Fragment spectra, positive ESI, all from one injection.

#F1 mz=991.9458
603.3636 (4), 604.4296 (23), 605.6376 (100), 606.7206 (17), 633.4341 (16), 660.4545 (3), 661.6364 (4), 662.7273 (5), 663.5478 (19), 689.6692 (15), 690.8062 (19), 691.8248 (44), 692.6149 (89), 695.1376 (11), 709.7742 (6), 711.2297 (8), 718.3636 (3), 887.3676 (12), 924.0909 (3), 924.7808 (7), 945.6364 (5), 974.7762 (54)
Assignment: Ion formula probably C63H124NO6+. The selected precursor is its M+1 isotope peak. RT 28.7 min.

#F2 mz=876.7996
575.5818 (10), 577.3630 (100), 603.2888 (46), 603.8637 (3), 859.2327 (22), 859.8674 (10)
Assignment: Ion formula probably C55H106NO6+. This scan alone may not settle the call. Much of the strong signal is not assigned to this ion. RT 28.8 min.

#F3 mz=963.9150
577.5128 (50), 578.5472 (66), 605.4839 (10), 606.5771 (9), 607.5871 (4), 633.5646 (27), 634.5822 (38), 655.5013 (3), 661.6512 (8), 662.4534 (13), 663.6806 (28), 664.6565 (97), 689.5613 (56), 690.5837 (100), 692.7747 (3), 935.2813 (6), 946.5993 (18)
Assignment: Ion formula probably C61H120NO6+. The selected precursor is its M+1 isotope peak. RT 29.0 min.

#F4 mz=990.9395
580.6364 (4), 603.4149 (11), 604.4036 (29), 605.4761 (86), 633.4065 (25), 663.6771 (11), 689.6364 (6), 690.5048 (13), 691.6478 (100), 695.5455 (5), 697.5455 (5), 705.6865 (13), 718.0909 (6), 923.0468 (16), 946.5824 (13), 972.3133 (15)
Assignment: Ion formula probably C63H124NO6+. Much of the strong signal is not assigned to this ion. RT 29.0 min.

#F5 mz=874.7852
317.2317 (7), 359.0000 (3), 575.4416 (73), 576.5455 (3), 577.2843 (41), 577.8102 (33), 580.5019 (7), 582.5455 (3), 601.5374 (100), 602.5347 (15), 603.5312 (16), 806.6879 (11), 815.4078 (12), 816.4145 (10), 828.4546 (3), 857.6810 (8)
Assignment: Ion formula probably C55H104NO6+. RT 29.3 min.

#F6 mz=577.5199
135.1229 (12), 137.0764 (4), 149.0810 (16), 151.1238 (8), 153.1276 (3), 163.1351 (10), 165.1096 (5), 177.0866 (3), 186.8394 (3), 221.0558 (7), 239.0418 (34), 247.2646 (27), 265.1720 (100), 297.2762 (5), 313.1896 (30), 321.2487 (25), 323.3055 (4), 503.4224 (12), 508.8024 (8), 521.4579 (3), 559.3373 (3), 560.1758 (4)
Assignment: Ion formula probably C37H69O4+. Much of the strong signal is not assigned to this ion. RT 29.5 min.

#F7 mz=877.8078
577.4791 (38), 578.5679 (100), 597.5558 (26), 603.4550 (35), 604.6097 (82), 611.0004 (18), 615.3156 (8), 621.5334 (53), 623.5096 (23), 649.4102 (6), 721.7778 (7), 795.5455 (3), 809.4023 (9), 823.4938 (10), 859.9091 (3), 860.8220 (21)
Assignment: Ion formula probably C55H106NO6+. The selected precursor is its M+1 isotope peak. RT 29.7 min.

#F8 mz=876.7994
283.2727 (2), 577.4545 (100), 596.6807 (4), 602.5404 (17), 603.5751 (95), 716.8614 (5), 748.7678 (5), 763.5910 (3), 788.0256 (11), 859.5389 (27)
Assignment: Ion formula probably C55H106NO6+. This scan alone may not settle the call. Much of the strong signal is not assigned to this ion. RT 29.9 min.

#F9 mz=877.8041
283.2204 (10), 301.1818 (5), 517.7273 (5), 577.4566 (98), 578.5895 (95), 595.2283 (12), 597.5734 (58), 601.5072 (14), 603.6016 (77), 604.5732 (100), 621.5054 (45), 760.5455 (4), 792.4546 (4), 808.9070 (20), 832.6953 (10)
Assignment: Ion formula probably C55H106NO6+. The selected precursor is its M+1 isotope peak. RT 30.4 min.

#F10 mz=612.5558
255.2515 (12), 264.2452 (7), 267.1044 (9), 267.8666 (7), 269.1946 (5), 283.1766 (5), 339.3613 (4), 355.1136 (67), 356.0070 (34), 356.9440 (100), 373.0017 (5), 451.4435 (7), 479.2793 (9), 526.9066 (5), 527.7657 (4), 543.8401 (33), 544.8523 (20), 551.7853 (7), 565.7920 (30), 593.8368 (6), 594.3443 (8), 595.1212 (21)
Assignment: Ion formula probably C37H74NO5+. This scan alone may not settle the call. Much of the strong signal is not assigned to this ion. RT 30.7 min.

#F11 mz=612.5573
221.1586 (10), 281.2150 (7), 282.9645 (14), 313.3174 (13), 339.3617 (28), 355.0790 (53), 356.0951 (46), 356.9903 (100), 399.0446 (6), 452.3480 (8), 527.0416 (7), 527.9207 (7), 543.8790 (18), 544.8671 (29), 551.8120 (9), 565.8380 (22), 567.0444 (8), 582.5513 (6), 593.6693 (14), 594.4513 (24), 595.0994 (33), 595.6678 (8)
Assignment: Ion formula probably C37H74NO5+. Much of the strong signal is not assigned to this ion. RT 30.7 min.

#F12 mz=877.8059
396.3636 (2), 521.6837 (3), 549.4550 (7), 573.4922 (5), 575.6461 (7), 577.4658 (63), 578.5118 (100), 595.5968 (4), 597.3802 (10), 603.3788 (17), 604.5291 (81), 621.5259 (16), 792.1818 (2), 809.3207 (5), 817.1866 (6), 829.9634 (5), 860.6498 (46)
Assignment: Ion formula probably C55H106NO6+. The selected precursor is its M+1 isotope peak. RT 30.8 min.

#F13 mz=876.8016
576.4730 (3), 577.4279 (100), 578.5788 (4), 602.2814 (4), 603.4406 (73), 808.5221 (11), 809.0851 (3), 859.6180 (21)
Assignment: Ion formula probably C55H106NO6+. This scan alone may not settle the call. Much of the strong signal is not assigned to this ion. RT 31.0 min.

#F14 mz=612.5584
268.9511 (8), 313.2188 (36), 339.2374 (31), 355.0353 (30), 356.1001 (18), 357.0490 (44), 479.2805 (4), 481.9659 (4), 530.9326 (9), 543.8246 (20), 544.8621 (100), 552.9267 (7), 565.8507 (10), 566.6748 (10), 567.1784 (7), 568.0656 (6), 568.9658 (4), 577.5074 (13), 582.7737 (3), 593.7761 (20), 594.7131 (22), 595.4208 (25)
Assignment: Ion formula probably C37H74NO5+. This scan alone may not settle the call. Much of the strong signal is not assigned to this ion. RT 31.1 min.

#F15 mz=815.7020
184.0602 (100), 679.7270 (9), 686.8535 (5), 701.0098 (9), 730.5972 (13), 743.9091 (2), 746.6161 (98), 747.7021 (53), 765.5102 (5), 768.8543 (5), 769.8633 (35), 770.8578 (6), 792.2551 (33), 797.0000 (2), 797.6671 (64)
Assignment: Ion formula probably C47H96N2O6P+. This scan alone may not settle the call. RT 31.1 min.

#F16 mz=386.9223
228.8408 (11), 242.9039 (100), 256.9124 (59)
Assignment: Reads as inorganic or metal-containing ion. RT 31.3 min.

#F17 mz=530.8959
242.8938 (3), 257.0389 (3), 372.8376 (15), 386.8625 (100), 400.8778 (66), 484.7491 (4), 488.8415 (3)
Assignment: Reads as inorganic or metal-containing ion. This scan alone may not settle the call. RT 31.4 min.

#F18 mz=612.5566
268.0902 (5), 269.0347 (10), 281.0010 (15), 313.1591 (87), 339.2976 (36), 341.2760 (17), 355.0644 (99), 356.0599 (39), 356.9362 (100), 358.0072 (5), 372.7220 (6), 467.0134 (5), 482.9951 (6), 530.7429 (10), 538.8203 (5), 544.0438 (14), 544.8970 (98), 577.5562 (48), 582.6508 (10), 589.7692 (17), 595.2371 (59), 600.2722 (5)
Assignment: Ion formula probably C37H74NO5+. This scan alone may not settle the call. Much of the strong signal is not assigned to this ion. RT 31.6 min.

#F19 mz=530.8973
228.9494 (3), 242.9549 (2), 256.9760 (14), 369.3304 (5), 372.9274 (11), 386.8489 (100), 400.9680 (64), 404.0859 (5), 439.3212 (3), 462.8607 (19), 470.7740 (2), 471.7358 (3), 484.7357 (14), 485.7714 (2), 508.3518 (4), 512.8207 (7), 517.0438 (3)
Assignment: Reads as inorganic or metal-containing ion. RT 31.7 min.

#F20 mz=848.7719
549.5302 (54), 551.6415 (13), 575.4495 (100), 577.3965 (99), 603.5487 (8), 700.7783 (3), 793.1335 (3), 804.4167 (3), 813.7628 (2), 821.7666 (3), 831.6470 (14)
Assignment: Ion formula probably C53H102NO6+. This scan alone may not settle the call. Much of the strong signal is not assigned to this ion. RT 32.0 min.

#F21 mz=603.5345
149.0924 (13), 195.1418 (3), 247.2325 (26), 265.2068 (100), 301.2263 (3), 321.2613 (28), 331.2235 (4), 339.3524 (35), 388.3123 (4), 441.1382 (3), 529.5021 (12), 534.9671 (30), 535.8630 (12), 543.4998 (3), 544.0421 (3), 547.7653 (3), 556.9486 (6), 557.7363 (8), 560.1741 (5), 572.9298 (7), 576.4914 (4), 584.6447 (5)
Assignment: Ion formula probably C39H71O4+. Much of the strong signal is not assigned to this ion. RT 32.0 min.

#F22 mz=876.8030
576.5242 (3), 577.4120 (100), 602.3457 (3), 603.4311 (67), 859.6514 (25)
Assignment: Ion formula probably C55H106NO6+. Much of the strong signal is not assigned to this ion. RT 32.2 min.

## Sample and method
Organism: Mus musculus
Mass spectrometer: LTQ-FT Thermo Scientific
Preparation in this study: Lipid droplets isolated from mouse liver, lipids extracted, diluted 1:50 for TG and 1:3 for phospholipids; reverse-phase C18 UHPLC (Hypersil GOLD) with positive ESI on LTQ-FT Ultra.
Material: hepatocyte lipid droplets
Treatment: fed normal chow diet
Method: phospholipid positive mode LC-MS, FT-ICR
Genotype: wild type
Title: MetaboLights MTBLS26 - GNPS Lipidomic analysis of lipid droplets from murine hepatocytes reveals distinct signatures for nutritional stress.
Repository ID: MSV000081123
